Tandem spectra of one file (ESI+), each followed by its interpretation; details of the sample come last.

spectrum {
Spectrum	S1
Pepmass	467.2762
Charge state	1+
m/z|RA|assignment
147.080|8.3|C10H11O+
133.100|100.0|C10H13+
91.054|4.7|C7H7+
}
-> Best ion formula, uncertain: C29H39O5+. Observed at 3.7 min. CE 27.
Possible structures for C29H40O6 [M+H-H2O]+ (probability): CCCc1ccc(C2OC(C(O)CO)C3OC(c4ccc(CCC)cc4)OC(CCC)C3O2)cc1 0.23; none of these 0.77

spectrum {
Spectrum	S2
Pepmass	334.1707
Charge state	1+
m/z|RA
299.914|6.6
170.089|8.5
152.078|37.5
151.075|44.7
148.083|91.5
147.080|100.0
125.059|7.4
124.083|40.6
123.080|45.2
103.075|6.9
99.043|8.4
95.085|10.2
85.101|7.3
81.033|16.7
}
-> By mass alone: 95.085 C7H11+, 85.101 C6H13+. No confident formula. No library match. Observed at 3.7 min. CE 27.

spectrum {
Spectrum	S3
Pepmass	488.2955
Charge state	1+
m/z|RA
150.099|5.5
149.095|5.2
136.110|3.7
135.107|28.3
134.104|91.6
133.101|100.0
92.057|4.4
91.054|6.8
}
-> By mass alone: 133.101 C10H13+, 91.054 C7H7+. No confident formula. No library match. Observed at 3.7 min. CE 27.

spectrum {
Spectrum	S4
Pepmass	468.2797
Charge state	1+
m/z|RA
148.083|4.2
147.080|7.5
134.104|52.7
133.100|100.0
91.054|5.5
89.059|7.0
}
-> By mass alone: 133.100 C10H13+, 91.054 C7H7+, 89.059 C4H9O2+. No confident formula. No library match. Observed at 3.7 min. CE 27.

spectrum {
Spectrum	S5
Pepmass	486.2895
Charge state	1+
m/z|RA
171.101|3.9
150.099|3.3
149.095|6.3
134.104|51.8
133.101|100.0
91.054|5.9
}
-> Tentatively CCCc1ccc(C2OC(C(O)CO)C3OC(c4ccc(CCC)cc4)OC(CCC)C3O2)cc1 (C29H40O6, [M+H]+). What was isolated is the M+1 isotope of that ion. Observed at 3.7 min. CE 27.

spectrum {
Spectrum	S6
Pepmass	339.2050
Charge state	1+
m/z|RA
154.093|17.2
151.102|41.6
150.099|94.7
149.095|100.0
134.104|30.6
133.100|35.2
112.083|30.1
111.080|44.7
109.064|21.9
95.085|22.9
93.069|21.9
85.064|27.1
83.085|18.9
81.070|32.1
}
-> By mass alone: 133.100 C10H13+, 95.085 C7H11+, 93.069 C7H9+, 83.085 C6H11+, 81.070 C6H9+. No confident formula. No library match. Observed at 3.7 min. CE 27.

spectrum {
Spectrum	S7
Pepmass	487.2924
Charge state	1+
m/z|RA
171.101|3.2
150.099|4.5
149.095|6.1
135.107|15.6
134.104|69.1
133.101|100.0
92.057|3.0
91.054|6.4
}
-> By mass alone: 133.101 C10H13+, 91.054 C7H7+. No confident formula. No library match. Observed at 3.7 min. CE 27.

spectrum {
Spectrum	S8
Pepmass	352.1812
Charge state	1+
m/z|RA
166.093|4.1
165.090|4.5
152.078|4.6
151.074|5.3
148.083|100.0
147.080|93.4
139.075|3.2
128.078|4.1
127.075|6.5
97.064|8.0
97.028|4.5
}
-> Best ion formula, uncertain: C19H27O6+. What was isolated is the M+1 isotope of that ion. Observed at 3.7 min. CE 27.

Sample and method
Species: Helicoverpa armigera
Mass spectrometer: Thermo Fusion Tribrid Orbitrap
Method: positive mode
Material: whole larvae
Medium: artificial diet
Time: mid response (12-24 h)
Treatment: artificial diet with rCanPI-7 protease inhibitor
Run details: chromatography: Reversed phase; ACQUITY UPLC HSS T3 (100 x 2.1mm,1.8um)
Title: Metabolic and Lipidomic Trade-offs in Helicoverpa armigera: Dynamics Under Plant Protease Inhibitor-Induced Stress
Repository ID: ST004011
